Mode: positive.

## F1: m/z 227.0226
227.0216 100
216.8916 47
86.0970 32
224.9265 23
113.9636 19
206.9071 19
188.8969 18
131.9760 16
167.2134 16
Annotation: Reads as inorganic or metal-containing ion. Observed at 64 s.

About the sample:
Mass spectrometer: Q Exactive HF
Study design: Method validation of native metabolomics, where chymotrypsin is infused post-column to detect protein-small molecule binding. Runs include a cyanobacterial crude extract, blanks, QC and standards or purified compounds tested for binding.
Sample: run type: pooled QC
Study: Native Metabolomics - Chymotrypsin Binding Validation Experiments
